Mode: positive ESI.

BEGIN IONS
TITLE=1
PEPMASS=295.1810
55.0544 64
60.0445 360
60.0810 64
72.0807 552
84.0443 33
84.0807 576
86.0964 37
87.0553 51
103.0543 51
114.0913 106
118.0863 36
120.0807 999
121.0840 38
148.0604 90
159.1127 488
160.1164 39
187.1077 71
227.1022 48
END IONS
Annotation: Fragments with one fitting formula: 159.1127 C7H15N2O2+, 120.0807 C8H10N+, 114.0913 C6H12NO+, 103.0543 C8H7+, 87.0553 C3H7N2O+, 84.0807 C5H10N+, 72.0807 C4H10N+, 60.0810 C3H10N+, 60.0445 C2H6NO+, 55.0544 C4H7+. RT = 87 s

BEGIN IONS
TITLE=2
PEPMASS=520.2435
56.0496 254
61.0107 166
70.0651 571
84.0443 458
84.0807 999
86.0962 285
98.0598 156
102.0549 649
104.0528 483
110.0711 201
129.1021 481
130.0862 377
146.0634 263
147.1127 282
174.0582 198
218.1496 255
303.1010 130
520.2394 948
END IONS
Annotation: Fragments with one fitting formula: 147.1127 C6H15N2O2+, 130.0862 C6H12NO2+, 129.1021 C6H13N2O+, 110.0711 C5H8N3+, 102.0549 C4H8NO2+, 98.0598 C5H8NO+, 86.0962 C5H12N+, 84.0807 C5H10N+, 84.0443 C4H6NO+, 70.0651 C4H8N+, 56.0496 C3H6N+. RT = 183 s

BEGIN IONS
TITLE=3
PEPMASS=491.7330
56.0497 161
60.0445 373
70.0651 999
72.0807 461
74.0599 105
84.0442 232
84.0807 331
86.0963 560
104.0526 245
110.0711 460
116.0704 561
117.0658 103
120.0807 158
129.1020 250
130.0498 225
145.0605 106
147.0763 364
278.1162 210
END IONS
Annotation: Fragments with one fitting formula: 147.0763 C5H11N2O3+, 145.0605 C5H9N2O3+, 130.0498 C5H8NO3+, 129.1020 C6H13N2O+, 120.0807 C8H10N+, 117.0658 C4H9N2O2+, 116.0704 C5H10NO2+, 110.0711 C5H8N3+, 86.0963 C5H12N+, 84.0807 C5H10N+, 84.0442 C4H6NO+, 74.0599 C3H8NO+, 72.0807 C4H10N+, 70.0651 C4H8N+, 60.0445 C2H6NO+, 56.0497 C3H6N+. RT = 201 s

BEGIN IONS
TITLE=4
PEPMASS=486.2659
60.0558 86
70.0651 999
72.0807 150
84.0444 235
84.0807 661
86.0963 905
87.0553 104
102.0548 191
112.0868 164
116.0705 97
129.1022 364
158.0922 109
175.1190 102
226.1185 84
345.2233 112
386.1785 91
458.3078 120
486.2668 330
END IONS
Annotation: Fragments with one fitting formula: 158.0922 C6H12N3O2+, 129.1022 C6H13N2O+, 116.0705 C5H10NO2+, 112.0868 C5H10N3+, 102.0548 C4H8NO2+, 87.0553 C3H7N2O+, 86.0963 C5H12N+, 84.0807 C5H10N+, 84.0444 C4H6NO+, 72.0807 C4H10N+, 70.0651 C4H8N+. RT = 228 s

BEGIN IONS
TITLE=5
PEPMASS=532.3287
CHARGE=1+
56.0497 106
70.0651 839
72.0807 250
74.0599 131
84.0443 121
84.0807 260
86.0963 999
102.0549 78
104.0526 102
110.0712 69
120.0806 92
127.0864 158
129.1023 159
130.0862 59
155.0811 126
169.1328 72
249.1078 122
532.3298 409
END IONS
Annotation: Fragments with one fitting formula: 155.0811 C7H11N2O2+, 130.0862 C6H12NO2+, 129.1023 C6H13N2O+, 127.0864 C6H11N2O+, 120.0806 C8H10N+, 110.0712 C5H8N3+, 102.0549 C4H8NO2+, 86.0963 C5H12N+, 84.0807 C5H10N+, 84.0443 C4H6NO+, 74.0599 C3H8NO+, 72.0807 C4H10N+, 70.0651 C4H8N+, 56.0497 C3H6N+. RT = 232 s

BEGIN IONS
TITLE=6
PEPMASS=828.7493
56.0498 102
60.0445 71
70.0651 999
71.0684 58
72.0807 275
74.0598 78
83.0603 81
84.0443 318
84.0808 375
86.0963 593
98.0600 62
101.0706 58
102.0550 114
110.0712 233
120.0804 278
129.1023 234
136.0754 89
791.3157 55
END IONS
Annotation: Fragments with one fitting formula: 136.0754 C8H10NO+, 129.1023 C6H13N2O+, 120.0804 C8H10N+, 110.0712 C5H8N3+, 102.0550 C4H8NO2+, 101.0706 C4H9N2O+, 98.0600 C5H8NO+, 86.0963 C5H12N+, 84.0808 C5H10N+, 84.0443 C4H6NO+, 83.0603 C4H7N2+, 74.0598 C3H8NO+, 72.0807 C4H10N+, 70.0651 C4H8N+, 60.0445 C2H6NO+, 56.0498 C3H6N+. RT = 268 s

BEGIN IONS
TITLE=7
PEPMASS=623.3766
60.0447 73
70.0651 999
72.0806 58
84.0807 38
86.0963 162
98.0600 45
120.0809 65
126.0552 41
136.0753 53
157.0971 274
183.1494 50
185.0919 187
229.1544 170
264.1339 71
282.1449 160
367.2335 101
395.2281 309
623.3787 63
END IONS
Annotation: Formula candidates: C30H51N6O8+ 0.20. Fragments with one fitting formula: 157.0971 C7H13N2O2+, 136.0753 C8H10NO+, 120.0809 C8H10N+, 86.0963 C5H12N+, 72.0806 C4H10N+, 70.0651 C4H8N+, 60.0447 C2H6NO+. RT = 270 s

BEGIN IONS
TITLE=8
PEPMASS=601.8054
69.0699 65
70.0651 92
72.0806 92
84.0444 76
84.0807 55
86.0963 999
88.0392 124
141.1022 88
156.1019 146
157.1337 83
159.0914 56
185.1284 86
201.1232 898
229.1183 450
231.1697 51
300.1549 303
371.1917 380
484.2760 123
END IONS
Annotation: Fragments with one fitting formula: 159.0914 C10H11N2+, 157.1337 C8H17N2O+, 156.1019 C8H14NO2+, 141.1022 C7H13N2O+, 88.0392 C3H6NO2+, 86.0963 C5H12N+, 84.0807 C5H10N+, 84.0444 C4H6NO+, 72.0806 C4H10N+, 70.0651 C4H8N+, 69.0699 C5H9+. RT = 271 s

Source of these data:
Organism or sample type: Mus musculus
MS platform: Q Exactive
Preparation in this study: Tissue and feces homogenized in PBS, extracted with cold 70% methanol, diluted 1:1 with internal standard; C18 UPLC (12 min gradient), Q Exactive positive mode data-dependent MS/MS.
Extract: 70% methanol
Material: ileum
Title: BAAT knockout mouse metabolome
